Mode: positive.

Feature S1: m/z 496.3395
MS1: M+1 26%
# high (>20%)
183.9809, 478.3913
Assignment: Tentative composition C24H51NO7P+. This scan alone may not settle the call. Much of the strong signal is not assigned to this ion. RT = 5433 s CE 35.

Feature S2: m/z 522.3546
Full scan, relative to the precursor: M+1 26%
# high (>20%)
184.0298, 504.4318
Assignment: Tentative composition C26H53NO7P+. This scan alone may not settle the call. RT = 5433 s CE 35.

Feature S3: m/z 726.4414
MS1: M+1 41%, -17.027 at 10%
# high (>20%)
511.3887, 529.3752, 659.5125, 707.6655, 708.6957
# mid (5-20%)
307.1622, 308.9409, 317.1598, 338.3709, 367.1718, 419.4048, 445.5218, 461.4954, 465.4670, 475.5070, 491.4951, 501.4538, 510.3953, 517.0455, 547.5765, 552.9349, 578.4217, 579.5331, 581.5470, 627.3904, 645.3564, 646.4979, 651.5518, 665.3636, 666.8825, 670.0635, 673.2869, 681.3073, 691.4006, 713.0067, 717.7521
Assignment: Tentative composition C38H64NO12+. RT = 5438 s CE 35.

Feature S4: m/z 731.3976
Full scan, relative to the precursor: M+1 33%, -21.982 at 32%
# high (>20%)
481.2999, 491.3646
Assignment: Tentative composition C38H60NaO12+. This scan alone may not settle the call. RT = 5442 s CE 35.
Peak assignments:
- 481.2999 C23H45O10+

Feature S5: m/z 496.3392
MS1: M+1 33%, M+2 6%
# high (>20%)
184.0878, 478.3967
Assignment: Tentative composition C24H51NO7P+. This scan alone may not settle the call. Much of the strong signal is not assigned to this ion. RT = 5456 s CE 35.

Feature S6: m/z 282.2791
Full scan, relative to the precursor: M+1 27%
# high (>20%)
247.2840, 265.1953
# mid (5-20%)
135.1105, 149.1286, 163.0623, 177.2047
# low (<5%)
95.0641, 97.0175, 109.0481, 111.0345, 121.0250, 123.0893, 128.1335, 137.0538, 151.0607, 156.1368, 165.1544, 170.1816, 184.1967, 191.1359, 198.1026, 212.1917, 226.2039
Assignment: Tentative composition C18H36NO+. Much of the strong signal is not assigned to this ion. RT = 5461 s CE 35.

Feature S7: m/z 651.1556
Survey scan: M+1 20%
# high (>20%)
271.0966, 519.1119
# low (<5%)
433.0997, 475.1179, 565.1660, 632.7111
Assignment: Tentative composition C27H32NaO17+. This scan alone may not settle the call. RT = 5466 s CE 35.
Peak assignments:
- 271.0966 C16H15O4+
- 433.0997 C17H21O13+
- 519.1119 C22H24NaO13+

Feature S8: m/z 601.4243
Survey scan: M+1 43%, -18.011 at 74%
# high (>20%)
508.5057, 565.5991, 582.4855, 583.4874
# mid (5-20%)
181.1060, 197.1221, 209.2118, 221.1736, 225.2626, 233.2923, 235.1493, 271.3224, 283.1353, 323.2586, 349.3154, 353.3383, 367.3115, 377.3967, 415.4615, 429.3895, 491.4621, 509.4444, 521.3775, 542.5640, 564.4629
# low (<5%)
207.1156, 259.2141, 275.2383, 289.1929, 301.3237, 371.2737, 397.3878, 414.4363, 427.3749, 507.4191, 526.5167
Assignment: Tentative composition C40H57O4+. Much of the strong signal is not assigned to this ion. RT = 5496 s CE 35.

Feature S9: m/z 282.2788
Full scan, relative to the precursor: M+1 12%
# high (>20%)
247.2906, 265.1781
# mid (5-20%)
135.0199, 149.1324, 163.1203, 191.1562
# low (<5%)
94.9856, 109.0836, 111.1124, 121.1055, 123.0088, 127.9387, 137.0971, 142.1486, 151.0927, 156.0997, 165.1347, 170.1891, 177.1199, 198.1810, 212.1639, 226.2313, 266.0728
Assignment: Tentative composition C18H36NO+. Much of the strong signal is not assigned to this ion. RT = 5510 s CE 35.

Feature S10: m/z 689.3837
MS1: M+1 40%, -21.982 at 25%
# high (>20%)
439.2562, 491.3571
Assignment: Tentative composition C36H58NaO11+. This scan alone may not settle the call. RT = 5525 s CE 35.
Peak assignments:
- 491.3571 C26H51O8+

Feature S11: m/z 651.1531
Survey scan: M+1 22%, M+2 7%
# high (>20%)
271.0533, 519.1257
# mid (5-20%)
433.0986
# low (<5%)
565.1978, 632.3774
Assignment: Candidate ion formulas, none certain: C27H32NaO17+ 0.64. If right, neutral C27H32O17, [M+Na]+. RT = 5558 s CE 35.

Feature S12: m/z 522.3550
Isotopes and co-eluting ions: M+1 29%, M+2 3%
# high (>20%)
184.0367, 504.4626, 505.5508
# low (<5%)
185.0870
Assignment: Tentative composition C26H53NO7P+. Much of the strong signal is not assigned to this ion. RT = 5567 s CE 35.

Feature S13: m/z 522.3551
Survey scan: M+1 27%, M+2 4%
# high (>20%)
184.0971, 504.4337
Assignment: Tentative composition C26H53NO7P+. This scan alone may not settle the call. Much of the strong signal is not assigned to this ion. RT = 5571 s CE 35.

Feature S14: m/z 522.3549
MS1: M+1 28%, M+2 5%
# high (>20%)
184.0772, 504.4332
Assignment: Tentative composition C26H53NO7P+. Much of the strong signal is not assigned to this ion. RT = 5574 s CE 35.

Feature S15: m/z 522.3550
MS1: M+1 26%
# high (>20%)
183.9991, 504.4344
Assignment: Tentative composition C26H53NO7P+. This scan alone may not settle the call. Much of the strong signal is not assigned to this ion. RT = 5577 s CE 35.

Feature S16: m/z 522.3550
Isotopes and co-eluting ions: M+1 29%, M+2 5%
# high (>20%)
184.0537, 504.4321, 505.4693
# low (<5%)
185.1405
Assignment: Tentative composition C26H53NO7P+. This scan alone may not settle the call. Much of the strong signal is not assigned to this ion. RT = 5590 s CE 35.

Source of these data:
Listed for the study as a whole: Petroselinum crispum, blank sample
Acquired on: LTQ-FT (Thermo Fisher Scientific)
This injection: treatment: cultivation shelf grown, 34S labeled; cultivar: Paramount; tissue: shoot; organism: Petroselinum crispum
Project: LC-MS analysis of parsley
Repository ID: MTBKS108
